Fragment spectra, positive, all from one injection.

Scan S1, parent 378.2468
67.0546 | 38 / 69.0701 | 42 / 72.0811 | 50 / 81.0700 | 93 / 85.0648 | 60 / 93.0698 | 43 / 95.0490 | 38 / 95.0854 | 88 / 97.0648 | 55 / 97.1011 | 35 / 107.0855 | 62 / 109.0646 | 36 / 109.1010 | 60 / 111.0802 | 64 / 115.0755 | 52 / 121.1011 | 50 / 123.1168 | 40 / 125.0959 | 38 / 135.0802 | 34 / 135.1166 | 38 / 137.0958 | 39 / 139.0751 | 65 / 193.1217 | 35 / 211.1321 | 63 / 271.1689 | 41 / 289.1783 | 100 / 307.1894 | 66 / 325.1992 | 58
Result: Ion formula probably C18H36NO7+. Confidence 0.83. Retention time: 2.9 min.
Fragment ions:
m/z 325.1992 C18H29O5+ (2 H2O + NH3 lost)
m/z 307.1894 C18H27O4+ (H9NO3 lost)
m/z 289.1783 C18H25O3+ (H11NO4 lost)
m/z 193.1217 C12H17O2+
m/z 139.0751 C8H11O2+
m/z 137.0958 C9H13O+
m/z 135.1166 C10H15+
m/z 135.0802 C9H11O+
m/z 125.0959 C8H13O+
m/z 123.1168 C9H15+
m/z 115.0755 C6H11O2+
m/z 111.0802 C7H11O+
m/z 109.1010 C8H13+
m/z 109.0646 C7H9O+
m/z 107.0855 C8H11+
m/z 97.1011 C7H13+
m/z 97.0648 C6H9O+
m/z 95.0854 C7H11+
m/z 95.0490 C6H7O+
m/z 93.0698 C7H9+
m/z 85.0648 C5H9O+
m/z 81.0700 C6H9+
m/z 69.0701 C5H9+
m/z 67.0546 C5H7+

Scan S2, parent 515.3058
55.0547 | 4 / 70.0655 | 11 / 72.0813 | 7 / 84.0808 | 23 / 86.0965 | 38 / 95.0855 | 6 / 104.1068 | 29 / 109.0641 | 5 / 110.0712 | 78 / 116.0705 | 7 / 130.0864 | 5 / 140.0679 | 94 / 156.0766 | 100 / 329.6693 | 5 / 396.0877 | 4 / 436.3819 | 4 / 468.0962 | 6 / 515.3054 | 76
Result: Low-mass fragments fit 116.0705 C5H10NO2+, 104.1068 C5H14NO+, 95.0855 C7H11+, 86.0965 C5H12N+, 84.0808 C5H10N+, 72.0813 C4H10N+, 70.0655 C4H8N+. Retention time: 2.9 min.

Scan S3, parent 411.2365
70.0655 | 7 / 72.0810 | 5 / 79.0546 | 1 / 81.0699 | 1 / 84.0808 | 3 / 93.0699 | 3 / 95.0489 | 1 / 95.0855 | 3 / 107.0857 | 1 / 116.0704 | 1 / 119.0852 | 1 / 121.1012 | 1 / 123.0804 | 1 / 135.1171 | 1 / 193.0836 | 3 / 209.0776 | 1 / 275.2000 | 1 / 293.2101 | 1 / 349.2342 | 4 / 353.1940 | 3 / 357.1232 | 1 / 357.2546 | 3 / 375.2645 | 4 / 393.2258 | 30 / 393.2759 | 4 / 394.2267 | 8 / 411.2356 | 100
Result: Mass differences fit H2O to 393.2258. Low-mass fragments fit 95.0855 C7H11+, 93.0699 C7H9+, 84.0808 C5H10N+, 72.0810 C4H10N+, 70.0655 C4H8N+. Formula candidates: C21H32N4NaO3+ 0.10. Retention time: 3.0 min.

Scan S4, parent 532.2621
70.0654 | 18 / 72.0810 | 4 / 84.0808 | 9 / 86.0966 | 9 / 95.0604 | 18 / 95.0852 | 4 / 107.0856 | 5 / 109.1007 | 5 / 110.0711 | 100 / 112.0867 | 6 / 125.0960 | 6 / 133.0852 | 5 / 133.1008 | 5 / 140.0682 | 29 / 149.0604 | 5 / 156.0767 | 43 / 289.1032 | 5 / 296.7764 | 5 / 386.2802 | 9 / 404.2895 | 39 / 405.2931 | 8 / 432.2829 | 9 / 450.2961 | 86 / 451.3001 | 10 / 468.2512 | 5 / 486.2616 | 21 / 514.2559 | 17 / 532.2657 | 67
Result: Low-mass fragments fit 133.1008 C10H13+, 107.0856 C8H11+, 95.0604 C5H7N2+, 86.0966 C5H12N+, 84.0808 C5H10N+, 70.0654 C4H8N+. Retention time: 3.0 min.

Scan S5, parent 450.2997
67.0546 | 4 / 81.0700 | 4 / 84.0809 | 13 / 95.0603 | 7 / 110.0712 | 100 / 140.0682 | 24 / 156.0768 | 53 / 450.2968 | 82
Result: Low-mass fragments fit 95.0603 C5H7N2+, 84.0809 C5H10N+. Retention time: 3.2 min.

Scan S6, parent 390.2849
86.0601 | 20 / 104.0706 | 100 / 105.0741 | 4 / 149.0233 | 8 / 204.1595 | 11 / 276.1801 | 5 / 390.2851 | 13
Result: Formula candidates: C20H40NO6+ 0.81. Under C20H40NO6+: fragments: 276.1801 C13H26NO5+, 204.1595 C10H22NO3+, 149.0233 C8H5O3+, 104.0706 C4H10NO2+, 86.0601 C4H8NO+. Retention time: 3.2 min.

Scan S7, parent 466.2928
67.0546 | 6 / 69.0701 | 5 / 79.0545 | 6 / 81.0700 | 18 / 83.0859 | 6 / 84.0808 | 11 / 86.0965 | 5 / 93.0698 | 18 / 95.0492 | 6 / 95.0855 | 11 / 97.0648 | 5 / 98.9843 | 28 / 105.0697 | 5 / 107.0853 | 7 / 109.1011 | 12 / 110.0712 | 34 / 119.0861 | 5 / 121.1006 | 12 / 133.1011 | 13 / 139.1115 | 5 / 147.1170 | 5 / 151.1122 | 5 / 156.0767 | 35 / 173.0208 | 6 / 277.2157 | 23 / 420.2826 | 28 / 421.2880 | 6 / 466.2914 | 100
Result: Low-mass fragments fit 151.1122 C10H15O+, 147.1170 C11H15+, 133.1011 C10H13+, 119.0861 C9H11+, 109.1011 C8H13+, 107.0853 C8H11+, 105.0697 C8H9+, 95.0855 C7H11+, 93.0698 C7H9+, 86.0965 C5H12N+, 84.0808 C5H10N+, 83.0859 C6H11+, 81.0700 C6H9+, 79.0545 C6H7+, 69.0701 C5H9+, 67.0546 C5H7+. Retention time: 3.3 min.

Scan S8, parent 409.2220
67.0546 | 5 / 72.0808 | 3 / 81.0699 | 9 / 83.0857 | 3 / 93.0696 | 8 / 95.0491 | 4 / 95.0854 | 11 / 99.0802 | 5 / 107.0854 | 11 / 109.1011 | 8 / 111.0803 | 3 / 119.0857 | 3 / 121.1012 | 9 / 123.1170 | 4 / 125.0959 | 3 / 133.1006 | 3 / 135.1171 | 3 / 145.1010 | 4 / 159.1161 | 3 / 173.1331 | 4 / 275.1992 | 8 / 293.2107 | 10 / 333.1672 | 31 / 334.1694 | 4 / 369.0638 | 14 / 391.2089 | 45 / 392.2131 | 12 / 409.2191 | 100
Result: Low-mass fragments fit 173.1331 C13H17+, 159.1161 C12H15+, 145.1010 C11H13+, 135.1171 C10H15+, 133.1006 C10H13+, 123.1170 C9H15+, 119.0857 C9H11+, 109.1011 C8H13+, 107.0854 C8H11+, 95.0854 C7H11+, 93.0696 C7H9+, 83.0857 C6H11+, 81.0699 C6H9+, 72.0808 C4H10N+, 67.0546 C5H7+. Retention time: 3.3 min.

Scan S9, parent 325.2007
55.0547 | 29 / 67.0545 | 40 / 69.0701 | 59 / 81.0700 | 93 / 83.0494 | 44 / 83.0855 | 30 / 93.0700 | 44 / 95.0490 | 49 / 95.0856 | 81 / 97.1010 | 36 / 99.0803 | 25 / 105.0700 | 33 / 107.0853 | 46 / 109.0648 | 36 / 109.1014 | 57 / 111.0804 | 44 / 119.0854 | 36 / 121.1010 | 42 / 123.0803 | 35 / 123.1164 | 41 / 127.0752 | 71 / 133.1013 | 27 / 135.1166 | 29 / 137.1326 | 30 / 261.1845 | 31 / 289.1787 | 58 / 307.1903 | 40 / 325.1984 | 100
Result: Composition C18H29O5+; not identified further. This scan alone may not settle the call. Confidence 0.91. Retention time: 3.3 min.
Fragment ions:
m/z 325.1984 precursor
m/z 307.1903 C18H27O4+ (H2O lost)
m/z 289.1787 C18H25O3+ (2 H2O lost)
m/z 261.1845 C17H25O2+ (CH2O2 + H2O lost)
m/z 137.1326 C10H17+
m/z 135.1166 C10H15+
m/z 133.1013 C10H13+
m/z 127.0752 C7H11O2+
m/z 123.1164 C9H15+
m/z 123.0803 C8H11O+
m/z 119.0854 C9H11+
m/z 111.0804 C7H11O+
m/z 109.1014 C8H13+
m/z 109.0648 C7H9O+
m/z 107.0853 C8H11+
m/z 105.0700 C8H9+
m/z 99.0803 C6H11O+
m/z 97.1010 C7H13+
m/z 95.0856 C7H11+
m/z 95.0490 C6H7O+
m/z 93.0700 C7H9+
m/z 83.0855 C6H11+
m/z 83.0494 C5H7O+
m/z 81.0700 C6H9+
m/z 69.0701 C5H9+
m/z 67.0545 C5H7+
m/z 55.0547 C4H7+

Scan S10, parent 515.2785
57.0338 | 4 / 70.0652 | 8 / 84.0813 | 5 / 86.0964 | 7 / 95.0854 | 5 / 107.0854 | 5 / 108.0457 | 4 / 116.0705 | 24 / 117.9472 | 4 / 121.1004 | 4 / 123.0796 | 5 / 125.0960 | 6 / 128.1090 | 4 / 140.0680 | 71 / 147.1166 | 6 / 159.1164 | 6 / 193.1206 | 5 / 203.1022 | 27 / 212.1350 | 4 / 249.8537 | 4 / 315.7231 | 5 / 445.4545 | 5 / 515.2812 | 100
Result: Low-mass fragments fit 159.1164 C12H15+, 147.1166 C11H15+, 116.0705 C5H10NO2+, 107.0854 C8H11+, 95.0854 C7H11+, 86.0964 C5H12N+, 84.0813 C5H10N+, 70.0652 C4H8N+, 57.0338 C3H5O+. Retention time: 3.4 min.

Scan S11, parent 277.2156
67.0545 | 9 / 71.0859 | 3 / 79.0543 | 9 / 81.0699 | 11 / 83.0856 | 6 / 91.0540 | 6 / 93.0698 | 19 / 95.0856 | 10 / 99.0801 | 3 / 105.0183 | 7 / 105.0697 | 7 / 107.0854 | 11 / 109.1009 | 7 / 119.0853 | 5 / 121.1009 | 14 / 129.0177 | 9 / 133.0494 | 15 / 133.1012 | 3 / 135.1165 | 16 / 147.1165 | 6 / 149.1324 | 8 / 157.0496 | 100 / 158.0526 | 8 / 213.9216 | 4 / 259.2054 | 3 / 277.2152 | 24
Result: Composition C18H29O2+; not identified further. Much of the strong signal is not assigned to this ion. Retention time: 3.5 min.

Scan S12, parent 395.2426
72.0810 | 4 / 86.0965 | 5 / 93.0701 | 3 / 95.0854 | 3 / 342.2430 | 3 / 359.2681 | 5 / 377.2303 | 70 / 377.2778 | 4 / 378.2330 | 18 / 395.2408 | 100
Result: Ion formula probably C20H36NaO6+. This scan alone may not settle the call. Confidence 0.67. Retention time: 3.5 min.
Fragment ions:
m/z 395.2408 precursor
m/z 377.2303 C20H34NaO5+ (H2O lost)
m/z 95.0854 C7H11+
m/z 93.0701 C7H9+

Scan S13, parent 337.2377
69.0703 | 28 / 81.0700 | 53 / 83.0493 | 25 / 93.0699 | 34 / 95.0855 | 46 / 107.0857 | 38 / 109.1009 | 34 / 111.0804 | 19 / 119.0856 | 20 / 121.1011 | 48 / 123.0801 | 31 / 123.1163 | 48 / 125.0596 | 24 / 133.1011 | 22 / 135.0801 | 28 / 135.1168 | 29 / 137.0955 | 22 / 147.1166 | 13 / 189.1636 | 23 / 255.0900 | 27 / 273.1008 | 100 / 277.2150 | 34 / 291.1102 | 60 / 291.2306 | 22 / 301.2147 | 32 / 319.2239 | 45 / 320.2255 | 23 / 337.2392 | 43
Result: Ion C20H33O4+, likely [M+H]+ of C20H32O4; structure open. Confidence 0.73. Retention time: 3.5 min.
Fragment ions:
m/z 337.2392 precursor
m/z 301.2147 C20H29O2+ (2 H2O lost)
m/z 291.2306 C19H31O2+ (CH2O2 lost)
m/z 277.2150 C18H29O2+ (C2H4O2 lost)
m/z 189.1636 C14H21+
m/z 147.1166 C11H15+
m/z 137.0955 C9H13O+
m/z 135.1168 C10H15+
m/z 135.0801 C9H11O+
m/z 133.1011 C10H13+
m/z 125.0596 C7H9O2+
m/z 123.1163 C9H15+
m/z 123.0801 C8H11O+
m/z 119.0856 C9H11+
m/z 111.0804 C7H11O+
m/z 109.1009 C8H13+
m/z 107.0857 C8H11+
m/z 95.0855 C7H11+
m/z 93.0699 C7H9+
m/z 83.0493 C5H7O+
m/z 81.0700 C6H9+
m/z 69.0703 C5H9+

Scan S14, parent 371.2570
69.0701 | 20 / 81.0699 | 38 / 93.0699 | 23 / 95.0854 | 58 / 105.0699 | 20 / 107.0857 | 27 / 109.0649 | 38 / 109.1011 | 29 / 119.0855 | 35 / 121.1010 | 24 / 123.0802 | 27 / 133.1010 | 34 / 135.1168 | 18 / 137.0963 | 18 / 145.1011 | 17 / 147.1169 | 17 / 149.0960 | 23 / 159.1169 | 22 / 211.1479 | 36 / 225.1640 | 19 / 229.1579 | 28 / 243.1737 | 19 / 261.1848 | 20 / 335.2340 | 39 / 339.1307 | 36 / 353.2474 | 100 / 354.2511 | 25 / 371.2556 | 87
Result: Ion C24H35O3+, likely [M+H-2H2O]+ of C24H38O5; structure open. Likely class: Steroids and steroid derivatives. Confidence 0.85. Retention time: 3.6 min.
Ranked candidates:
3-Dehydrocholic acid, CC(CCC(=O)O)C1CCC2C3C(O)CC4CC(=O)CCC4(C)C3CC(O)C12C as [M+H-2H2O]+ (0.12)
3-oxochola-4,6-dien-24-oate, CC(CCC(=O)O)C1CCC2C3C=CC4=CC(=O)CCC4(C)C3CCC12C as [M+H]+ (0.05)
something else (0.83)
Fragment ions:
m/z 371.2556 precursor
m/z 353.2474 C24H33O2+ (H2O lost)
m/z 261.1848 C17H25O2+
m/z 243.1737 C17H23O+
m/z 229.1579 C16H21O+
m/z 225.1640 C17H21+
m/z 211.1479 C16H19+
m/z 159.1169 C12H15+
m/z 149.0960 C10H13O+
m/z 147.1169 C11H15+
m/z 145.1011 C11H13+
m/z 137.0963 C9H13O+
m/z 135.1168 C10H15+
m/z 133.1010 C10H13+
m/z 123.0802 C8H11O+
m/z 119.0855 C9H11+
m/z 109.1011 C8H13+
m/z 109.0649 C7H9O+
m/z 107.0857 C8H11+
m/z 105.0699 C8H9+
m/z 95.0854 C7H11+
m/z 93.0699 C7H9+
m/z 81.0699 C6H9+
m/z 69.0701 C5H9+

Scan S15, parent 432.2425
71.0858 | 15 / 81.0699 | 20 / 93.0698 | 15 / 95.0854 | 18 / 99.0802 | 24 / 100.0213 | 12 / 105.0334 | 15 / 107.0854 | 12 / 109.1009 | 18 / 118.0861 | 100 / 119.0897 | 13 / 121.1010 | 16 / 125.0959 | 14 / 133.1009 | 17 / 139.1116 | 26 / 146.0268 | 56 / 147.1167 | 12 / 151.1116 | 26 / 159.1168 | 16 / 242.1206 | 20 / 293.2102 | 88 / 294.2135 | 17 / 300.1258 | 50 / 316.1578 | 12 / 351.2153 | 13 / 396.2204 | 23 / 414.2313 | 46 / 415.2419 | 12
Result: Ion formula probably C21H38NO6S+. This scan alone may not settle the call. Confidence 0.70. Retention time: 3.6 min.
Fragment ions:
m/z 414.2313 C21H36NO5S+ (H2O lost)
m/z 396.2204 C21H34NO4S+ (2 H2O lost)
m/z 351.2153 C20H31O5+ (CH7NOS lost)
m/z 316.1578 C15H26NO4S+
m/z 300.1258 C14H22NO4S+
m/z 293.2102 C18H29O3+
m/z 242.1206 C12H20NO2S+
m/z 159.1168 C12H15+
m/z 151.1116 C10H15O+
m/z 147.1167 C11H15+
m/z 146.0268 C5H8NO2S+
m/z 139.1116 C9H15O+
m/z 133.1009 C10H13+
m/z 125.0959 C8H13O+
m/z 118.0861 C5H12NO2+
m/z 109.1009 C8H13+
m/z 107.0854 C8H11+
m/z 105.0334 C7H5O+
m/z 100.0213 C4H6NS+
m/z 99.0802 C6H11O+
m/z 95.0854 C7H11+
m/z 93.0698 C7H9+
m/z 81.0699 C6H9+
m/z 71.0858 C5H11+

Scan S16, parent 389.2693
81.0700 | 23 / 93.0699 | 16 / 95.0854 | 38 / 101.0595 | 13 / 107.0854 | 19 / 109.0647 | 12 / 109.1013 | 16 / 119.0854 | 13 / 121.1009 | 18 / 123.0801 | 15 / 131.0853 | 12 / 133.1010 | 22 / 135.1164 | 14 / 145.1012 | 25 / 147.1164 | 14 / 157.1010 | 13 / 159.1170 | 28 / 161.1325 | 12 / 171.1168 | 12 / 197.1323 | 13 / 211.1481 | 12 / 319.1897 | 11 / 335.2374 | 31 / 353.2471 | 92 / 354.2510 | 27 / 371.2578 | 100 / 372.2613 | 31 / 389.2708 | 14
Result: [M+H-2H2O]+ of C24H40O6; probably CC(CCC(=O)O)C1CCC2C3C(O)C(O)C4CC(O)CCC4(C)C3CC(O)C12C or a near isomer. Likely class: Steroids and steroid derivatives. Confidence 0.80. Retention time: 3.6 min.
Ranked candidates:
3beta,7alpha,12alpha-Trihydroxychol-5-en-24-oic Acid, CC(CCC(=O)O)C1CCC2C3C(O)C=C4CC(O)CCC4(C)C3CC(O)C12C as [M+H-H2O]+ (0.11)
CC(CCC(=O)O)C1CCC2C3C(O)C(O)C4CC(O)CCC4(C)C3CC(O)C12C as [M+H-2H2O]+ (0.05)
CC(CCC(=O)O)C1CCC2C3C(=O)C(O)C4CC(O)CCC4(C)C3CCC12C as [M+H-H2O]+ (0.04)
something else (0.80)
Fragment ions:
m/z 389.2708 precursor
m/z 371.2578 C24H35O3+ (H2O lost)
m/z 353.2471 C24H33O2+ (2 H2O lost)
m/z 335.2374 C24H31O+ (3 H2O lost)
m/z 319.1897 C19H27O4+ (C5H10 lost)
m/z 211.1481 C16H19+
m/z 197.1323 C15H17+
m/z 171.1168 C13H15+
m/z 161.1325 C12H17+
m/z 159.1170 C12H15+
m/z 157.1010 C12H13+
m/z 147.1164 C11H15+
m/z 145.1012 C11H13+
m/z 135.1164 C10H15+
m/z 133.1010 C10H13+
m/z 131.0853 C10H11+
m/z 123.0801 C8H11O+
m/z 119.0854 C9H11+
m/z 109.1013 C8H13+
m/z 109.0647 C7H9O+
m/z 107.0854 C8H11+
m/z 101.0595 C5H9O2+
m/z 95.0854 C7H11+
m/z 93.0699 C7H9+
m/z 81.0700 C6H9+

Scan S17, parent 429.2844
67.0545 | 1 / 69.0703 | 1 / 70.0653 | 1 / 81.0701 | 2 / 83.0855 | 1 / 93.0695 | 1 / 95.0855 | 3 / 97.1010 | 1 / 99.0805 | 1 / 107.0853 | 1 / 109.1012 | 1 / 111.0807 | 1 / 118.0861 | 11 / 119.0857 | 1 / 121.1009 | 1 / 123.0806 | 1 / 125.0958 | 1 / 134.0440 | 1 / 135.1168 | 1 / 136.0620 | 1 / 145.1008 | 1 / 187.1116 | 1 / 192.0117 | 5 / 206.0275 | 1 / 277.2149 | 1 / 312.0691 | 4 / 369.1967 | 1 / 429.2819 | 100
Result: Low-mass fragments fit 145.1008 C11H13+, 135.1168 C10H15+, 119.0857 C9H11+, 118.0861 C5H12NO2+, 111.0807 C7H11O+, 109.1012 C8H13+, 107.0853 C8H11+, 97.1010 C7H13+, 95.0855 C7H11+, 93.0695 C7H9+, 83.0855 C6H11+, 81.0701 C6H9+, 70.0653 C4H8N+, 69.0703 C5H9+, 67.0545 C5H7+. Retention time: 3.8 min.

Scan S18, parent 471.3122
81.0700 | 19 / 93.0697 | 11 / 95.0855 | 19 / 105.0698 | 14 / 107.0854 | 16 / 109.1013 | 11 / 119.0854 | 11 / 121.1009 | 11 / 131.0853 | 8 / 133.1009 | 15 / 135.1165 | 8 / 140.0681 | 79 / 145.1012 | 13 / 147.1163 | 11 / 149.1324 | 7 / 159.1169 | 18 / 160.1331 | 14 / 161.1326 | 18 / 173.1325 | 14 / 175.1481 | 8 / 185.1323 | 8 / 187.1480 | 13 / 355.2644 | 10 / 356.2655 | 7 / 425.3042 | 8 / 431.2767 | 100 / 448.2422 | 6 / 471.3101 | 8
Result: Ion C29H43O5+, likely [M+H]+ of C29H42O5; structure open. Confidence 0.73. Retention time: 3.9 min.
Fragment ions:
m/z 471.3101 precursor
m/z 431.2767 C26H39O5+ (C3H4 lost)
m/z 425.3042 C28H41O3+ (CH2O2 lost)
m/z 355.2644 C24H35O2+
m/z 187.1480 C14H19+
m/z 185.1323 C14H17+
m/z 175.1481 C13H19+
m/z 173.1325 C13H17+
m/z 161.1326 C12H17+
m/z 159.1169 C12H15+
m/z 149.1324 C11H17+
m/z 147.1163 C11H15+
m/z 145.1012 C11H13+
m/z 135.1165 C10H15+
m/z 133.1009 C10H13+
m/z 131.0853 C10H11+
m/z 119.0854 C9H11+
m/z 109.1013 C8H13+
m/z 107.0854 C8H11+
m/z 105.0698 C8H9+
m/z 95.0855 C7H11+
m/z 93.0697 C7H9+
m/z 81.0700 C6H9+

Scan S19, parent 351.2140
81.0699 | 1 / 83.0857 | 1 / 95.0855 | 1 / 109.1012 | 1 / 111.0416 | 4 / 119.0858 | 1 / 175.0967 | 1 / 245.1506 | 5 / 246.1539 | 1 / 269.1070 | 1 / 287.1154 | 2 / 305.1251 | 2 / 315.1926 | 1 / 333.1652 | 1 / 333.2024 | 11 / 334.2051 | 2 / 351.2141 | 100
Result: Ion C18H32NaO5+, likely [M+Na]+ of C18H32O5; structure open. Confidence 0.84. Retention time: 3.9 min.
Fragment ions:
m/z 351.2141 precursor
m/z 333.2024 C18H30NaO4+ (H2O lost)
m/z 245.1506 C14H22NaO2+
m/z 175.0967 C8H15O4+
m/z 119.0858 C9H11+
m/z 111.0416 C4H8NaO2+
m/z 109.1012 C8H13+
m/z 95.0855 C7H11+
m/z 83.0857 C6H11+
m/z 81.0699 C6H9+

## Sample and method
Organism or sample type: Mus musculus
MS platform: Q Exactive
Preparation in this study: Fecal extracts; Kinetex C18 UHPLC, 9 min gradient water/acetonitrile with 0.1% formic acid; Q Exactive positive mode data-dependent MS/MS, MS1 150-1500 m/z.
Sample: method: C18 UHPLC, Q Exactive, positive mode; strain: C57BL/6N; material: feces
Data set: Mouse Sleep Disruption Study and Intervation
